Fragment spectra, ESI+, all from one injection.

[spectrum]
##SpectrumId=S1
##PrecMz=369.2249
105.070 -> 0.14 "C8H9+", 107.085 -> 0.15 "C8H11+", 119.085 -> 0.16 "C9H11+", 131.085 -> 0.14 "C10H11+", 133.101 -> 0.19 "C10H13+"
145.101 -> 0.22 "C11H13+", 147.116 -> 0.17 "C11H15+", 157.100 -> 0.18 "C12H13+", 159.116 -> 0.25 "C12H15+", 171.116 -> 0.16 "C13H15+"
173.133 -> 0.10 "C13H17+", 185.132 -> 0.13 "C14H17+", 199.148 -> 0.21 "C15H19+", 211.147 -> 0.13, 213.164 -> 0.29
227.179 -> 0.15 "C17H23+", 239.180 -> 0.11 "C18H23+", 241.194 -> 0.10 "C18H25+", 247.170 -> 0.11 "C16H23O2+", 254.202 -> 0.13 "C19H26+•"
355.263 -> 1.00, 369.223 -> 0.56 "C20H33O6+ (precursor)"
Call: Ion formula probably C20H33O6+. Another ion of the same compound would help confirm this. Retention time: 282 s.

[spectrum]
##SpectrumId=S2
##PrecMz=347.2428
81.070 -> 0.25 "C6H9+", 93.070 -> 0.32 "C7H9+", 95.085 -> 0.41 "C7H11+", 105.068 -> 0.15, 107.085 -> 0.18 "C8H11+"
109.101 -> 0.21 "C8H13+", 119.085 -> 0.16 "C9H11+", 121.101 -> 0.29 "C9H13+", 131.085 -> 0.22 "C10H11+", 133.101 -> 0.22 "C10H13+"
145.102 -> 0.19 "C11H13+", 147.116 -> 0.20 "C11H15+", 149.096 -> 0.17 "C10H13O+", 159.116 -> 0.26 "C12H15+", 161.133 -> 0.16
163.113 -> 0.17, 177.127 -> 0.15 "C12H17O+", 216.047 -> 0.27, 257.190 -> 0.17 "C18H25O+ (H10O5 lost)", 265.215 -> 0.23 "C17H29O2+ (CH6O4 lost)"
275.200 -> 0.54 "C18H27O2+ (H8O4 lost)", 293.211 -> 1.00 "C18H29O3+ (3 H2O lost)"
Call: C18H35O6+; most likely C18H34O6 as [M+H]+. No structure assigned. Likely class: Fatty Acyls. Retention time: 282 s.
Ranked candidates for C18H34O6 [M+H]+: 0.30 Phloionic acid, O=C(O)CCCCCCCC(O)C(O)CCCCCCCC(=O)O; 0.70 other

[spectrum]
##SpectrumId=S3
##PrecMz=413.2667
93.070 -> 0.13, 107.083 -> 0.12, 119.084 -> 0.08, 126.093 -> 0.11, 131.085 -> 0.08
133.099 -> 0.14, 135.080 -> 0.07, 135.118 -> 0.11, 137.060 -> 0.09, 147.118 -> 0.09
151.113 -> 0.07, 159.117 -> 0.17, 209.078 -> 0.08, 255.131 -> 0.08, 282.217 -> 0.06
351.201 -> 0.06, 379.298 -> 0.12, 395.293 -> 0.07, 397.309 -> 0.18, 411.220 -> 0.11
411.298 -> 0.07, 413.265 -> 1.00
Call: Ion formula probably C24H38NaO4+. A better scan would help confirm this. Retention time: 284 s.

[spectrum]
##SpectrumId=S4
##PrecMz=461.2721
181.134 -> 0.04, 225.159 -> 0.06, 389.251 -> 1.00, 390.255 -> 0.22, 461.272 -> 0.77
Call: C21H42NaO9+; most likely C21H42O9 as [M+Na]+. No structure assigned. A better scan would help confirm this. Retention time: 284 s.
Ranked candidates for C21H42O9 [M+Na]+: 0.17 CC(O)COC(C)COC(C)COC(C)COC(C)COC(C)COCCC(=O)O; 0.08 CC(O)COC(C)COC(C)COC(C)COC(C)COC(C)COC(C)C(=O)O (in silico); 0.75 other

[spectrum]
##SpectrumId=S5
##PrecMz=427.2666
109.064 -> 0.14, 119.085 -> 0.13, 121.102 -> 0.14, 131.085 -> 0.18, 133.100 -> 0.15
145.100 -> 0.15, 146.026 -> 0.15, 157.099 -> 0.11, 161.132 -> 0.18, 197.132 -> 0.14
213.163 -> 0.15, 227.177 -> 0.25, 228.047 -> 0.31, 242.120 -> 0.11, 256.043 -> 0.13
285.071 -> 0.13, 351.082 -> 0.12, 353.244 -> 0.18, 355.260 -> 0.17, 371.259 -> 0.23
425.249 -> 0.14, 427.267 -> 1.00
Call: Low-mass fragments fit 161.132 C12H17+, 133.100 C10H13+, 131.085 C10H11+, 119.085 C9H11+. Formula: undetermined. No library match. Retention time: 287 s.

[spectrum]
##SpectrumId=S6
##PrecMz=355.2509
93.069 -> 0.14 "C7H9+", 95.084 -> 0.13, 105.069 -> 0.16 "C8H9+", 107.085 -> 0.17 "C8H11+", 109.101 -> 0.16 "C8H13+"
119.086 -> 0.13 "C9H11+", 131.085 -> 0.14 "C10H11+", 133.100 -> 0.22 "C10H13+", 135.116 -> 0.16 "C10H15+", 145.100 -> 0.39 "C11H13+"
147.117 -> 0.11 "C11H15+", 157.101 -> 0.23 "C12H13+", 159.116 -> 0.24 "C12H15+", 171.117 -> 0.10 "C13H15+", 173.131 -> 0.10 "C13H17+"
175.146 -> 0.10 "C13H19+", 185.133 -> 0.18 "C14H17+", 187.147 -> 0.14 "C14H19+", 199.148 -> 0.16, 213.162 -> 0.12
353.229 -> 0.81, 355.249 -> 1.00 "C20H35O5+ (precursor)"
Call: Ion formula probably C20H35O5+. Retention time: 288 s.

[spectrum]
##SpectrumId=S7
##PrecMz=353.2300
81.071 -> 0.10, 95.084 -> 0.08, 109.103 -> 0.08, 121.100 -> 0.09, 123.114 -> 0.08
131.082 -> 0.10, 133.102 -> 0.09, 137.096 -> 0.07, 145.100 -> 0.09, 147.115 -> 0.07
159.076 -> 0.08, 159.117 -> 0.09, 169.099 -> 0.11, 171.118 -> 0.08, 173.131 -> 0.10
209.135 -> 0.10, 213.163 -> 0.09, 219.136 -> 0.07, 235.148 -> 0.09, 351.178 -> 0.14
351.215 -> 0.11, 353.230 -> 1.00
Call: Ion formula probably C20H33O5+. A better scan would help confirm this. Retention time: 290 s.

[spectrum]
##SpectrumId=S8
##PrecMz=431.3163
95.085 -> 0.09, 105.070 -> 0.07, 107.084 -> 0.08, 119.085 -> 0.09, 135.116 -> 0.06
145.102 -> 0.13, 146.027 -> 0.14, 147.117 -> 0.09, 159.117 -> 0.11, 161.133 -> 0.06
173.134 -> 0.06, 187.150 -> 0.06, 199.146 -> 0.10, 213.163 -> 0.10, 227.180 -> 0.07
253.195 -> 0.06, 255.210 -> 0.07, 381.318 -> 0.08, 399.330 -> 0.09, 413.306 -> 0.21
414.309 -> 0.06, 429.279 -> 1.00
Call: C27H43O4+; most likely C27H46O6 as [M+H-2H2O]+. No structure assigned. Some main peaks are unassigned, so the spectrum may be mixed. Retention time: 290 s.

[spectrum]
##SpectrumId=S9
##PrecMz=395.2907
70.065 -> 0.28 "C4H8N+", 81.070 -> 0.24 "C6H9+", 129.069 -> 0.26 "C10H9+", 135.080 -> 0.22 "C9H11O+", 147.080 -> 0.57 "C10H11O+"
151.074 -> 0.38 "C9H11O2+", 161.095 -> 0.30 "C11H13O+", 163.074 -> 0.62 "C10H11O2+", 175.075 -> 0.41 "C11H11O2+", 175.111 -> 0.38 "C12H15O+"
185.097 -> 0.24 "C13H13O+", 189.127 -> 0.25 "C13H17O+", 199.111 -> 0.25 "C14H15O+", 203.107 -> 0.24 "C13H15O2+", 227.178 -> 0.28
245.188 -> 0.50 "C17H25O+", 255.173 -> 0.34, 273.184 -> 0.43, 330.243 -> 1.00 "C21H32NO2+ (CH7NO2 lost)", 359.268 -> 0.89 "C22H35N2O2+ (2 H2O lost)"
360.259 -> 0.39, 377.279 -> 0.92 "C22H37N2O3+ (H2O lost)"
Call: C22H39N2O4+; most likely C22H38N2O4 as [M+H]+. No structure assigned. A better scan would help confirm this. Retention time: 291 s.

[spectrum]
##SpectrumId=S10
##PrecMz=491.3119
84.081 -> 0.27 "C5H10N+", 128.071 -> 0.24 "C6H10NO2+", 128.106 -> 0.17 "C7H14NO+", 130.085 -> 0.41 "C6H12NO2+", 166.159 -> 0.18 "C11H20N+"
183.185 -> 0.32 "C11H23N2+", 255.170 -> 0.82 "C13H23N2O3+", 256.173 -> 0.13, 259.132 -> 0.14 "C16H19O3+", 304.154 -> 0.14 "C17H22NO4+"
327.196 -> 0.45 "C21H27O3+", 342.207 -> 0.17 "C21H28NO3+", 389.207 -> 0.15 "C21H29N2O5+", 404.231 -> 0.27, 405.237 -> 0.26 "C22H33N2O5+ (C5H10O lost)"
410.269 -> 0.16 "C26H36NO3+ (CH7NO3 lost)", 428.280 -> 0.17 "C26H38NO4+ (CH5NO2 lost)", 447.241 -> 0.13, 465.253 -> 0.15, 473.301 -> 1.00 "C27H41N2O5+ (H2O lost)"
474.305 -> 0.36, 491.312 -> 0.17 "C27H43N2O6+ (precursor)"
Call: Ion formula probably C27H43N2O6+. A better scan would help confirm this. Retention time: 299 s.

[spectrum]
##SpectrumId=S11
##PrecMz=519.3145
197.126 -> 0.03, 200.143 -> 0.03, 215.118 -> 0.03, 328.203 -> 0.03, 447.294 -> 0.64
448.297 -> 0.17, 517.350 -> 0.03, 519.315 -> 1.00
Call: Ion formula probably C24H48NaO10+. Another ion of the same compound would help confirm this. Retention time: 303 s.

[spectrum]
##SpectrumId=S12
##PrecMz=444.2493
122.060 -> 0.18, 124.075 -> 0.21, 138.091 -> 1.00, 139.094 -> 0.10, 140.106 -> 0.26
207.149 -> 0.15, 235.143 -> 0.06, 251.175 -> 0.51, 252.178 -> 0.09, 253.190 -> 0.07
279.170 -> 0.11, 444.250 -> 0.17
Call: Tentative formulas, best first: C24H34N3O5+ 0.29. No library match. Retention time: 304 s.

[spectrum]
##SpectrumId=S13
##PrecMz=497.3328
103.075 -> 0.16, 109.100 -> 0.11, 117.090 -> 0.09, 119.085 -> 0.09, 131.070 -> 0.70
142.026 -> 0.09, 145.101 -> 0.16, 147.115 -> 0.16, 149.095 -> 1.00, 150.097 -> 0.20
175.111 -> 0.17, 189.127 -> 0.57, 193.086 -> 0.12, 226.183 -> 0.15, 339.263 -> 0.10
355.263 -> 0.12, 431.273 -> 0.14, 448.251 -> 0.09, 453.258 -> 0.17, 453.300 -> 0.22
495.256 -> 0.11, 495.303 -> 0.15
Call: Low-mass fragments fit 145.101 C11H13+, 119.085 C9H11+. Formula: undetermined. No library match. Retention time: 305 s.

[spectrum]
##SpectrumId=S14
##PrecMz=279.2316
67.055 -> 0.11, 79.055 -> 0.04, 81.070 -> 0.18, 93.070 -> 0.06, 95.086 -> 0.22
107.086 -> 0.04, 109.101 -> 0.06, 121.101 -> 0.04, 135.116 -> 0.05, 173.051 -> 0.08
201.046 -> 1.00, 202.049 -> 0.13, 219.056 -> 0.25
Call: The ion is C18H31O2+. Some main peaks are unassigned, so the spectrum may be mixed. Retention time: 309 s.

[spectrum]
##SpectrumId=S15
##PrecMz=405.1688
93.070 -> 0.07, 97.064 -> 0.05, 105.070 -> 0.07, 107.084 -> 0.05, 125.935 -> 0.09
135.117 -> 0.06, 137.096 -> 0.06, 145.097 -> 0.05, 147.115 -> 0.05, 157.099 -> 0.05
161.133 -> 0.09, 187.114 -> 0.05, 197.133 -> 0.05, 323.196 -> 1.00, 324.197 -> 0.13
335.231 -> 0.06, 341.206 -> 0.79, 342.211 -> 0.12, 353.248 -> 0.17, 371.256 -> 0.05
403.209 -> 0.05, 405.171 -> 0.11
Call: Low-mass fragments fit 137.096 C9H13O+, 135.117 C10H15+, 105.070 C8H9+, 93.070 C7H9+. Formula: undetermined. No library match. Retention time: 309 s.

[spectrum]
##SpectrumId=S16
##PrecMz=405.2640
105.069 -> 0.36 "C8H9+", 107.085 -> 0.39 "C8H11+", 119.085 -> 0.47 "C9H11+", 131.086 -> 0.44 "C10H11+", 133.100 -> 0.59 "C10H13+"
135.116 -> 0.43 "C10H15+", 147.116 -> 0.65 "C11H15+", 149.133 -> 0.36 "C11H17+", 159.116 -> 0.88 "C12H15+", 161.134 -> 0.57
171.116 -> 0.32 "C13H15+", 173.131 -> 0.37 "C13H17+", 177.127 -> 0.49 "C12H17O+", 199.148 -> 0.57 "C15H19+", 213.164 -> 0.34 "C16H21+"
323.196 -> 0.85, 341.206 -> 0.76, 341.245 -> 0.49 "C23H33O2+ (CH2O2 + H2O lost)", 353.246 -> 0.45, 355.263 -> 1.00
369.241 -> 0.35 "C24H33O3+ (2 H2O lost)", 387.252 -> 0.38 "C24H35O4+ (H2O lost)"
Call: C24H37O5+; most likely C24H36O5 as [M+H]+. No structure assigned. A better scan would help confirm this. Retention time: 313 s.
Ranked candidates for C24H36O5 [M+H]+: 0.08 CC(CCC(=O)O)C1CCC2C1(C)CCC1C23C=CC2(CC(O)CCC12C)OO3; 0.06 6,7-diketolithocholic acid, CC(CCC(=O)O)C1CCC2C3C(=O)C(=O)C4CC(O)CCC4(C)C3CCC12C; 0.03 CC(CCC(=O)O)C1CCC2C3CCC4CC(O)C(=O)C(=O)C4(C)C3CCC12C; 0.83 other

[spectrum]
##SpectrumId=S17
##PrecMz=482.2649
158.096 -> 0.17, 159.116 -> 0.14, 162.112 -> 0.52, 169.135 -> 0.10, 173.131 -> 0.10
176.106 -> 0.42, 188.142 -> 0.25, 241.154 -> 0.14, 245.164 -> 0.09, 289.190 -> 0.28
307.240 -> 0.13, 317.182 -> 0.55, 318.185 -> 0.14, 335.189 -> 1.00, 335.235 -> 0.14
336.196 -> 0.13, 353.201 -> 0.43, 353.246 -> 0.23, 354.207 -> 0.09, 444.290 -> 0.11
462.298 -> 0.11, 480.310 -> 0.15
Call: Low-mass fragments fit 159.116 C12H15+, 158.096 C11H12N+. Formula: undetermined. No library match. Retention time: 315 s.

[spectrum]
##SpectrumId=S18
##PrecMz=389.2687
105.069 -> 0.24 "C8H9+", 107.086 -> 0.17 "C8H11+", 119.086 -> 0.23 "C9H11+", 133.101 -> 0.30 "C10H13+", 135.116 -> 0.23 "C10H15+"
145.100 -> 0.28 "C11H13+", 147.116 -> 0.35 "C11H15+", 159.117 -> 0.36 "C12H15+", 161.133 -> 0.35 "C12H17+", 171.118 -> 0.14
173.132 -> 0.18 "C13H17+", 175.111 -> 0.21 "C12H15O+", 199.150 -> 0.18, 207.136 -> 0.17 "C13H19O2+", 213.163 -> 0.33 "C16H21+"
247.170 -> 0.19 "C16H23O2+", 261.183 -> 0.17 "C17H25O2+", 353.246 -> 0.24 "C24H33O2+ (2 H2O lost)", 355.263 -> 1.00, 356.268 -> 0.17
371.256 -> 0.15 "C24H35O3+ (H2O lost)", 389.268 -> 0.22 "C24H37O4+ (precursor)"
Call: The ion is C24H37O4+. Likely class: Steroids and steroid derivatives. Retention time: 318 s.

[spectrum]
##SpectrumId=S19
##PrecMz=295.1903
83.085 -> 0.05 "C6H11+", 93.070 -> 0.08 "C7H9+", 105.070 -> 0.04 "C8H9+", 109.065 -> 0.08 "C7H9O+", 109.101 -> 0.04 "C8H13+"
119.087 -> 0.05, 123.082 -> 0.09, 131.085 -> 0.05 "C10H11+", 135.080 -> 0.07 "C9H11O+", 137.060 -> 1.00 "C8H9O2+"
138.063 -> 0.12, 145.102 -> 0.08 "C11H13+", 151.075 -> 0.04 "C9H11O2+", 151.111 -> 0.07 "C10H15O+", 165.086 -> 0.04
166.084 -> 0.05, 177.124 -> 0.06, 179.070 -> 0.04 "C10H11O3+", 180.100 -> 0.08, 235.130 -> 0.04
237.111 -> 0.17 "C13H17O4+ (C4H10 lost)", 293.147 -> 0.06
Call: C17H27O4+; most likely C17H26O4 as [M+H]+. No structure assigned. Retention time: 321 s.

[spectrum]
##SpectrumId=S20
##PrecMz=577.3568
142.937 -> 0.03, 455.317 -> 0.02 "C22H47O9+", 505.335 -> 0.39, 506.339 -> 0.12, 507.342 -> 0.02
577.356 -> 1.00 "C27H54NaO11+ (precursor)"
Call: C27H54NaO11+; most likely C27H54O11 as [M+Na]+. No structure assigned. Likely class: Organooxygen compounds. Another ion of the same compound would help confirm this. Retention time: 322 s.

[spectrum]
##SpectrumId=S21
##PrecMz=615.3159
146.058 -> 0.04 "C7H9NNaO+", 202.084 -> 0.47 "C10H13NNaO2+", 203.087 -> 0.06, 313.152 -> 1.00, 314.156 -> 0.19
315.165 -> 0.06, 325.152 -> 0.46, 326.156 -> 0.09, 490.231 -> 0.08, 615.317 -> 0.29 "C33H44N4NaO6+ (precursor)"
Call: [M+Na]+ of C33H44N4O6, probably Urobilinogen, CCC1=C(C)C(Cc2[nH]c(Cc3[nH]c(CC4NC(=O)C(C)=C4CC)c(C)c3CCC(=O)O)c(CCC(=O)O)c2C)NC1=O. Likely class: Tetrapyrroles and derivatives. Retention time: 324 s.
Ranked candidates for C33H44N4O6 [M+Na]+: 0.72 Urobilinogen, CCC1=C(C)C(Cc2[nH]c(Cc3[nH]c(CC4NC(=O)C(C)=C4CC)c(C)c3CCC(=O)O)c(CCC(=O)O)c2C)NC1=O; 0.08 CCC1=C(C)C(Cc2[nH]c(Cc3[nH]c(CC4NC(=O)C(CC)=C4C)c(C)c3CCC(=O)O)c(CCC(=O)O)c2C)NC1=O; 0.20 other

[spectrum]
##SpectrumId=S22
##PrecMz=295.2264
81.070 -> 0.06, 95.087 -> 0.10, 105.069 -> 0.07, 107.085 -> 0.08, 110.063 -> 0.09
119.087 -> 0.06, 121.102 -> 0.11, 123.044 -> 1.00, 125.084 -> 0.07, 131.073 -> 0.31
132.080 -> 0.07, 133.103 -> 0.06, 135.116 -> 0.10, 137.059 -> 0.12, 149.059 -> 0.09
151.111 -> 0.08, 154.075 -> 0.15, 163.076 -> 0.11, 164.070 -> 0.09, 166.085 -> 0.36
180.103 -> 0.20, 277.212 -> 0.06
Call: Ion formula probably C18H31O3+. A better scan would help confirm this. Retention time: 324 s.

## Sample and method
Species: Mus musculus
Mass spectrometer: maXis
Preparation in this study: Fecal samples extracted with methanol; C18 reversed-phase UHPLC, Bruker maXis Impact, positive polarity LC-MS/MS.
Material: feces
Method: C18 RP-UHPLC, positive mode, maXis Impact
Extract: methanol
Data set: SEED Mouse Fecal
Keywords: mouse, fecal, SEED
